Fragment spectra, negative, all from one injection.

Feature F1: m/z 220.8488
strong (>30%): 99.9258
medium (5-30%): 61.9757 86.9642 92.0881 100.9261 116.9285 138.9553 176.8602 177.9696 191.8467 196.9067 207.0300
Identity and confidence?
Reads as inorganic or metal-containing ion. (p = 0.80). tR 14.6 min. CE 40.

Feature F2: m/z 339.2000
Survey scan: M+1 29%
strong (>30%): 183.0122 [C8H7O3S-] 339.1994 [C19H31O3S- (precursor)]
medium (5-30%): 113.1338 [C8H17-] 149.1306 197.0274 [C9H9O3S-] 333.3792
What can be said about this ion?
Best ion formula, uncertain: C19H31O3S-. (p = 0.67). tR 14.6 min. CE 40.
Possible structures for C19H32O3S [M-H]- (probability): 4-tridecan-3-ylbenzenesulfonic acid, CCCCCCCCCCC(CC)c1ccc(S(=O)(=O)O)cc1, p=0.14; 4-tridecylbenzenesulfonic acid, CCCCCCCCCCCCCc1ccc(S(=O)(=O)O)cc1, p=0.04; something else, p=0.82

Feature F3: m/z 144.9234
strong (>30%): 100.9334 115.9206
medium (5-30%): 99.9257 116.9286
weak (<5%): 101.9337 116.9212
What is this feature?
Reads as inorganic or metal-containing ion. (p = 0.80). tR 14.7 min. CE 40.

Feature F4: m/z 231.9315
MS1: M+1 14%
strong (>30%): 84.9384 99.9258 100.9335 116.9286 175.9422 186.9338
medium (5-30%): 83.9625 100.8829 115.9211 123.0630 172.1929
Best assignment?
Reads as inorganic or metal-containing ion. (p = 0.80). tR 14.7 min. CE 40.

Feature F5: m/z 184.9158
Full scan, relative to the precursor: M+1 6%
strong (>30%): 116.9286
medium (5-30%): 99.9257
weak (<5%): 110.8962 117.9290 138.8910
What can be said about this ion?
Reads as inorganic or metal-containing ion. (p = 0.80). tR 14.7 min. CE 40.

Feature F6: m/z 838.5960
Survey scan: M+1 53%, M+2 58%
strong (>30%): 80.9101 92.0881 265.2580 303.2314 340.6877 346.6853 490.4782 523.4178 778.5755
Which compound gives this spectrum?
Best ion formula, uncertain: C47H85NO9P-. Some main peaks are unassigned, so the spectrum may be mixed. tR 14.7 min. CE 40.

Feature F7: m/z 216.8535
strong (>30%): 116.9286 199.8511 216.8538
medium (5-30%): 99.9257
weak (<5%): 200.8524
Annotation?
Reads as inorganic or metal-containing ion. (p = 0.80). tR 14.7 min. CE 40.

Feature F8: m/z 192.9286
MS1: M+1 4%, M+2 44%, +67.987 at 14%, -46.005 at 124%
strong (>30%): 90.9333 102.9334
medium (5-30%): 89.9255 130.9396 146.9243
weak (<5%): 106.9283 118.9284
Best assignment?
Reads as inorganic or metal-containing ion. (p = 0.80). tR 14.8 min. CE 40.

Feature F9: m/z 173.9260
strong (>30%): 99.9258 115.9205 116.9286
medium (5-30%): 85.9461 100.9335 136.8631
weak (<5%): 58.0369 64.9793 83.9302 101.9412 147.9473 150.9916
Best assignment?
Reads as inorganic or metal-containing ion. (p = 0.80). tR 14.8 min. CE 40.

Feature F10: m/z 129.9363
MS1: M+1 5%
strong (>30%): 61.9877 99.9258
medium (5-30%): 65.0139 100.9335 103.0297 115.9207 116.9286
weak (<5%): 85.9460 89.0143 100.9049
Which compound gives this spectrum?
Reads as inorganic or metal-containing ion. (p = 0.80). tR 14.8 min. CE 40.

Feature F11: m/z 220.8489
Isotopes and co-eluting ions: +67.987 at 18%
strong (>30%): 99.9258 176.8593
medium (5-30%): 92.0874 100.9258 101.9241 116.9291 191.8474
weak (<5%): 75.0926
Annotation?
Reads as inorganic or metal-containing ion. (p = 0.80). tR 14.8 min. CE 40.

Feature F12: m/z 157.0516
strong (>30%): 130.0412 [C7H4N3- (HCN lost)] 157.0521 [C8H5N4- (precursor)]
medium (5-30%): 89.0241 99.9261 114.9344 116.9285
What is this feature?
Best ion formula, uncertain: C8H5N4-. This scan alone may not settle the call. (p = 0.69). tR 14.8 min. CE 40.
Possible structures for C8H6N4 [M-H]- (probability): [3-(cyanoamino)phenyl]cyanamide, N#CNc1cccc(NC#N)c1, p=0.06; [2-(cyanoamino)phenyl]cyanamide, N#CNc1ccccc1NC#N, p=0.04; something else, p=0.90

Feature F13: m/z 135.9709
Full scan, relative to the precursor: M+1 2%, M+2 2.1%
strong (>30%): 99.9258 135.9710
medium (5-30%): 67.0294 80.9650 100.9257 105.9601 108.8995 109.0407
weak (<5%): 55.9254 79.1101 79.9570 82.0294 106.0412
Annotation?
C2H2NO4S-; most likely C2H3NO4S as [M-H]-. No structure assigned. tR 14.8 min. CE 40.

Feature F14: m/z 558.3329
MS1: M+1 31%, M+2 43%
strong (>30%): 283.2651 [C18H35O2-]
medium (5-30%): 78.9586 508.3410
weak (<5%): 292.2482 298.8265
What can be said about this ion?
Likely the lipid LPC 18:0 (C26H54NO7P, [M+Cl]-). This scan alone may not settle the call. (p = 0.80). tR 14.8 min. CE 40.

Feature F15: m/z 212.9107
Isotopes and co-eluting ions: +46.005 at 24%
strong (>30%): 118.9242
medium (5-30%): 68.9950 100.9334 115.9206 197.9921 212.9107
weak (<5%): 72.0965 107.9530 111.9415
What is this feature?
Reads as inorganic or metal-containing ion. (p = 0.80). tR 14.8 min. CE 40.

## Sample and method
Sample origin: Canis lupus familiaris
Acquired on: Thermo Q Exactive Orbitrap
Material: serum
Run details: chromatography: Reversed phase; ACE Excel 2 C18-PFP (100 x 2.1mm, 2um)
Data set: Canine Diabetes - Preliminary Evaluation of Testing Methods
